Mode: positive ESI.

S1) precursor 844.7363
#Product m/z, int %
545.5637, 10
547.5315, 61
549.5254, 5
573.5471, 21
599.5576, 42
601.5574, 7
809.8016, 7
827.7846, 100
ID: The ion is C53H98NO6+. Class: Glycerolipids. This scan alone may not settle the call. Estimated probability 0.97. Retention 26.8 min.
Peak formulas, by exact mass: 545.5637 C38H73O+; 599.5576 C37H75O5+; 601.5574 C40H73O3+

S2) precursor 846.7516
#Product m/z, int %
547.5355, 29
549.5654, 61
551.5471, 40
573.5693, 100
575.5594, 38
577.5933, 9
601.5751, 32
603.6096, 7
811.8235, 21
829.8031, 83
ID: Best ion formula, uncertain: C53H100NO6+. Retention 27.4 min.

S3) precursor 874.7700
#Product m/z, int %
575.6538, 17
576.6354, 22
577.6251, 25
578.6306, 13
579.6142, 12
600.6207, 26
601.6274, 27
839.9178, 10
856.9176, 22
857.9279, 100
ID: Best ion formula, uncertain: C55H102NO6+. The selected precursor is its M+2 isotope peak. Retention 27.4 min.

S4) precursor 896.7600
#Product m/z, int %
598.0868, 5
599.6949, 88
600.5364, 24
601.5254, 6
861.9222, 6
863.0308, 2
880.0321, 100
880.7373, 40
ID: Best ion formula, uncertain: C57H100NO6+. The selected precursor is its M+2 isotope peak. Retention 26.8 min.

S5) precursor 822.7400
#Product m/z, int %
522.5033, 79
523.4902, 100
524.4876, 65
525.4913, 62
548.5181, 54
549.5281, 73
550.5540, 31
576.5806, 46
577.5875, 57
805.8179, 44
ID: Best ion formula, uncertain: C51H98NO6+. The selected precursor is its M+2 isotope peak. Retention 27.2 min.

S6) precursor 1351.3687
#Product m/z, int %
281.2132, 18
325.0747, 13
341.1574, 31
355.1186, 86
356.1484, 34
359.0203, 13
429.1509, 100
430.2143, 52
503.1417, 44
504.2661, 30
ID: Reads as siloxane background ion. This scan alone may not settle the call. Estimated probability 0.93. Retention 26.6 min.

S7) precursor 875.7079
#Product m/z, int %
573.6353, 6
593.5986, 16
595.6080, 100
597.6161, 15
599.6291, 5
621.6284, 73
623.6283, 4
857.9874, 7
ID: The ion is C55H96NaO6+. This scan alone may not settle the call. Estimated probability 0.97. Retention 26.9 min.
Peak formulas, by exact mass: 573.6353 C41H81+; 597.6161 C39H81O3+

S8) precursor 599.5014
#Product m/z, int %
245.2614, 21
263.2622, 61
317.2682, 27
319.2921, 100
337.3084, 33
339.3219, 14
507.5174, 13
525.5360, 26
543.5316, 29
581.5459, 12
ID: Best ion formula, uncertain: C39H67O4+. Retention 26.9 min.

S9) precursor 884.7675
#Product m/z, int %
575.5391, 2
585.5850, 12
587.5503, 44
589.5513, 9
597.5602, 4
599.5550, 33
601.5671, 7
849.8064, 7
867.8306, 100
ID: Best ion formula, uncertain: C56H102NO6+. This scan alone may not settle the call. Some main peaks are unassigned, so the spectrum may be mixed. Retention 27.1 min.

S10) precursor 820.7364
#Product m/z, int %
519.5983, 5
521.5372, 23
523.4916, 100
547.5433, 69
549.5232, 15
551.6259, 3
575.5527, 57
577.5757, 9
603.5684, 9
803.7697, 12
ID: Best ion formula, uncertain: C51H98NO6+. This scan alone may not settle the call. Retention 27.3 min.

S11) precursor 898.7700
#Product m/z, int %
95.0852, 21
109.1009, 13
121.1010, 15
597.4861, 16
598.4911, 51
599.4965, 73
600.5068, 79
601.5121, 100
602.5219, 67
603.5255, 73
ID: The ion is C57H102NO6+. The selected precursor is its M+2 isotope peak. Retention 27.1 min.

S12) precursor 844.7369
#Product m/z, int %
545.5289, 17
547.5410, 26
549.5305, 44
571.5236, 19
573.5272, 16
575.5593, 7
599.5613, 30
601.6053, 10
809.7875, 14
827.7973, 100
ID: The ion is C53H98NO6+. This scan alone may not settle the call. Retention 26.9 min.

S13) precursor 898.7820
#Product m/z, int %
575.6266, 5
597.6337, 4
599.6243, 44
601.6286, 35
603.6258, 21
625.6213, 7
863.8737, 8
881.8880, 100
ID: Best ion formula, uncertain: C57H104NO6+. This scan alone may not settle the call. Retention 27.5 min.

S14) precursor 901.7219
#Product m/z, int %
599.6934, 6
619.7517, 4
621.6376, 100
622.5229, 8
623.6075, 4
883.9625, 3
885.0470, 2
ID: The ion is C57H98NaO6+. This ion alone may not settle the call. Retention 26.9 min.

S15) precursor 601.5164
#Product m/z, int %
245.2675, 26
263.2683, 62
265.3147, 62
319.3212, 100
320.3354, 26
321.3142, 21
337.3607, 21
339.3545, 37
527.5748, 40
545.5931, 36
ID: Best ion formula, uncertain: C39H69O4+. This scan alone may not settle the call. Retention 27.3 min.

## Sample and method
Mass spectrometer: LTQ Velos ETD
Study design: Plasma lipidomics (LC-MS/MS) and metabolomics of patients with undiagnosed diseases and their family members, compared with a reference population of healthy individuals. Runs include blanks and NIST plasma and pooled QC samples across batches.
Run type: pooled QC
Method: LC-MS/MS lipidomics, positive mode
Data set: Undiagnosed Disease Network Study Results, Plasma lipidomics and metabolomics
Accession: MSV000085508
